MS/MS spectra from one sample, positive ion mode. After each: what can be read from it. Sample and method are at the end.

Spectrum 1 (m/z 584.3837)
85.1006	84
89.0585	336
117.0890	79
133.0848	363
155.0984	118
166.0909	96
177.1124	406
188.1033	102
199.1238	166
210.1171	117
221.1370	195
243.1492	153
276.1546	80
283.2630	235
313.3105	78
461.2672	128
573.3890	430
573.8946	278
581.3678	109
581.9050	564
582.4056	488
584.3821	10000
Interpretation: By mass alone: 85.1006 C6H13+. No formula scored well. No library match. Retention 7.4 min.

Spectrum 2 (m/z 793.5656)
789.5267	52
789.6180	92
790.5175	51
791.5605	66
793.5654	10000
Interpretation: Tentative composition C40H82NaO13+. Another ion of the same compound would help confirm this. Retention 7.6 min.

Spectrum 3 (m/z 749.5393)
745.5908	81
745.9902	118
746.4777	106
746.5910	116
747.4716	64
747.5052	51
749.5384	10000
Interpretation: Tentative composition C38H78NaO12+. Another ion of the same compound would help confirm this. Retention 7.6 min.

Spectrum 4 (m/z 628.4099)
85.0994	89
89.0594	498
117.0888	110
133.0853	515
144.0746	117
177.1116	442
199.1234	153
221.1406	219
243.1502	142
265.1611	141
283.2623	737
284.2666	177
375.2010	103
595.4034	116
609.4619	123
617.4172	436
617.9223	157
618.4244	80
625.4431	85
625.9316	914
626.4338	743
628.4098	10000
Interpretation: Tentative composition C30H62NO10S+. A better scan would help confirm this. Retention 7.4 min.

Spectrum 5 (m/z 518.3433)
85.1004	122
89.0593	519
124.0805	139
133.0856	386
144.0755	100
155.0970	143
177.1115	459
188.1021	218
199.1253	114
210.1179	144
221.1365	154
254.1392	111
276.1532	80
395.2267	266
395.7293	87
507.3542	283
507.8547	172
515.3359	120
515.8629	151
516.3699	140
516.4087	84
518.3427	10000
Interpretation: By mass alone: 133.0856 C6H13O3+, 89.0593 C4H9O2+, 85.1004 C6H13+. Often a marker: 133.0856 (polyethylene glycol unit), 89.0593 (polyethylene glycol unit); isomers are possible. No formula scored well. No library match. Retention 7.5 min.

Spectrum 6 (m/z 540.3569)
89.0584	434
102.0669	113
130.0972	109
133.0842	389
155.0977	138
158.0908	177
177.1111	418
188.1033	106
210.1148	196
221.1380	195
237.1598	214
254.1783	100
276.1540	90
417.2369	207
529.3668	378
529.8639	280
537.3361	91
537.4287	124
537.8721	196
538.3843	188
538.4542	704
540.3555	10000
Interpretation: By mass alone: 130.0972 C5H12N3O+. No formula scored well. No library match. Retention 7.5 min.

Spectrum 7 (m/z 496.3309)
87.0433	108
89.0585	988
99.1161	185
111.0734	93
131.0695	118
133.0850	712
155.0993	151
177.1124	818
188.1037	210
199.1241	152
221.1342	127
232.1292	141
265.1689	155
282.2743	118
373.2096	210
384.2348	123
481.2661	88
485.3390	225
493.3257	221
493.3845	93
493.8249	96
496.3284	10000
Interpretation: By mass alone: 99.1161 C7H15+, 87.0433 C4H7O2+. No formula scored well. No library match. Retention 7.5 min.

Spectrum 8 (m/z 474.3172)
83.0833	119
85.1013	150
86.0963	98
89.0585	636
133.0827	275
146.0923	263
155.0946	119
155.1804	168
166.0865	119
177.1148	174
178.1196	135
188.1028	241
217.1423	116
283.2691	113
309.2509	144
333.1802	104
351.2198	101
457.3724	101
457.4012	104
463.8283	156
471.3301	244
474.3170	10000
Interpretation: By mass alone: 166.0865 C9H12NO2+, 146.0923 C5H12N3O2+, 86.0963 C5H12N+, 85.1013 C6H13+. Often a marker: 86.0963 (leucine or isoleucine immonium); isomers are possible. No formula scored well. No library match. Retention 7.6 min.

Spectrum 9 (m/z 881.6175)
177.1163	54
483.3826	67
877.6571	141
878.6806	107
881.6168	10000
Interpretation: Ion formula C44H90NaO15+; adduct and structure open. Another ion of the same compound would help confirm this. Retention 7.6 min.

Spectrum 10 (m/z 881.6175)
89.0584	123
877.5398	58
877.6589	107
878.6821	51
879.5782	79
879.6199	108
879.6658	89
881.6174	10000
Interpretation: Tentative composition C44H90NaO15+. Another ion of the same compound would help confirm this. Retention 7.6 min.

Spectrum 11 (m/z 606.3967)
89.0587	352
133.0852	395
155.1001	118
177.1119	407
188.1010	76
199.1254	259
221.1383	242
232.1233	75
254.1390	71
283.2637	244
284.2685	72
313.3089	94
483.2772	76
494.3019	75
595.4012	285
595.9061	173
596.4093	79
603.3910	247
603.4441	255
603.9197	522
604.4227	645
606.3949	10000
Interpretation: No formula scored well. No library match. Retention 7.4 min.

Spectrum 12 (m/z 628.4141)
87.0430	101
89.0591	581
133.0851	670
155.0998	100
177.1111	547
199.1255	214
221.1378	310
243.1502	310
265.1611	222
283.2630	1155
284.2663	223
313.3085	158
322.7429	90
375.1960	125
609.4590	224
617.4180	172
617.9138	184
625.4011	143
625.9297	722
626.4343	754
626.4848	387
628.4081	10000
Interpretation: By mass alone: 89.0591 C4H9O2+. Often a marker: 89.0591 (polyethylene glycol unit); isomers are possible. No formula scored well. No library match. Retention 7.4 min.

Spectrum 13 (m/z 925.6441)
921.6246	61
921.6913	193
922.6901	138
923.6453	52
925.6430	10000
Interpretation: Tentative composition C46H94NaO16+. Another ion of the same compound would help confirm this. Retention 7.5 min.

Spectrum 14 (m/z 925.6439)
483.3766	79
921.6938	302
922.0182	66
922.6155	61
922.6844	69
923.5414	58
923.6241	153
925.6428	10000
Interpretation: Tentative composition C46H94NaO16+. Another ion of the same compound would help confirm this. Retention 7.6 min.

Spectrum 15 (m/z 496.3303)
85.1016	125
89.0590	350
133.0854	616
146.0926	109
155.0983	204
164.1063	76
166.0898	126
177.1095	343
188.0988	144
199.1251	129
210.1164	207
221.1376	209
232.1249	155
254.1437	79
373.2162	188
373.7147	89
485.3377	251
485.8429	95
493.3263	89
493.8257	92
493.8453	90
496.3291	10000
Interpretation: By mass alone: 89.0590 C4H9O2+, 85.1016 C6H13+. Often a marker: 89.0590 (polyethylene glycol unit); isomers are possible. No formula scored well. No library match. Retention 7.5 min.

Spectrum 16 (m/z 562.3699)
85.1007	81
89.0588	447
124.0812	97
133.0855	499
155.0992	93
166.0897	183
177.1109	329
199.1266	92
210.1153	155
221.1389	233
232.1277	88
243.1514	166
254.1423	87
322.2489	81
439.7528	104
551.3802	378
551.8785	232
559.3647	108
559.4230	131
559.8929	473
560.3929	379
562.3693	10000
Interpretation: By mass alone: 133.0855 C6H13O3+, 89.0588 C4H9O2+, 85.1007 C6H13+. Often a marker: 133.0855 (polyethylene glycol unit), 89.0588 (polyethylene glycol unit); isomers are possible. No formula scored well. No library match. Retention 7.5 min.

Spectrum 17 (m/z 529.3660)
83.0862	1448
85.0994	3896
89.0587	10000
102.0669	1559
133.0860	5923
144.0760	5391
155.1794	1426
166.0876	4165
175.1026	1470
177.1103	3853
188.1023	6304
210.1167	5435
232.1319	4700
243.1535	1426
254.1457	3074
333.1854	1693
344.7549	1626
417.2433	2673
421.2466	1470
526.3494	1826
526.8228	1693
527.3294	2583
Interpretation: By mass alone: 155.1794 C11H23+, 144.0760 C5H10N3O2+, 133.0860 C6H13O3+. Often a marker: 133.0860 (polyethylene glycol unit); isomers are possible. No formula scored well. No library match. Retention 7.5 min.

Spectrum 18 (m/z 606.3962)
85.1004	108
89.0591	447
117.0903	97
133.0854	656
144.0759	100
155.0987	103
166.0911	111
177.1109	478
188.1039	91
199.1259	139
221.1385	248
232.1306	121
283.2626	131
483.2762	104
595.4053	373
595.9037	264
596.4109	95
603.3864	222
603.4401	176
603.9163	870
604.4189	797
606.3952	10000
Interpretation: By mass alone: 144.0759 C5H10N3O2+, 89.0591 C4H9O2+, 85.1004 C6H13+. Often a marker: 89.0591 (polyethylene glycol unit); isomers are possible. No formula scored well. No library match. Retention 7.4 min.

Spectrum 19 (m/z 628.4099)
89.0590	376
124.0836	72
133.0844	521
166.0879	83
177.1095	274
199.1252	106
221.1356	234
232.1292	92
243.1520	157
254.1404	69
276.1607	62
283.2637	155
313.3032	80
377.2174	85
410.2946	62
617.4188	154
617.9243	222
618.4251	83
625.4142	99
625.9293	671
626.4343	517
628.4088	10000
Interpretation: Tentative composition C30H62NO10S+. A better scan would help confirm this. Retention 7.4 min.

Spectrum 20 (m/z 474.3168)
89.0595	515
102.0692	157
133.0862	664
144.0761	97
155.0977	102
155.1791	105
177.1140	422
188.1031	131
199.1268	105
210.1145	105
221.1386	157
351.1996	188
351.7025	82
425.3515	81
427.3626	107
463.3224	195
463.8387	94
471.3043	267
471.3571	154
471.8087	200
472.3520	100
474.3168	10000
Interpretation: By mass alone: 155.1791 C11H23+, 144.0761 C5H10N3O2+, 133.0862 C6H13O3+, 89.0595 C4H9O2+. Often a marker: 133.0862 (polyethylene glycol unit), 89.0595 (polyethylene glycol unit); isomers are possible. No formula scored well. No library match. Retention 7.5 min.

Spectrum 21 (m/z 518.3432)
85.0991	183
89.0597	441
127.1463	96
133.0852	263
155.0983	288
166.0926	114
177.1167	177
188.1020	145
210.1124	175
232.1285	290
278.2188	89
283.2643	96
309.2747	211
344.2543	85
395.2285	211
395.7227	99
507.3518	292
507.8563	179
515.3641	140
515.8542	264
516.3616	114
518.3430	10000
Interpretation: By mass alone: 89.0597 C4H9O2+. Often a marker: 89.0597 (polyethylene glycol unit); isomers are possible. No formula scored well. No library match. Retention 7.5 min.

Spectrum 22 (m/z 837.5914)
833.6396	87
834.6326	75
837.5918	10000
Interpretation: Tentative composition C42H86NaO14+. Another ion of the same compound would help confirm this. Retention 7.6 min.
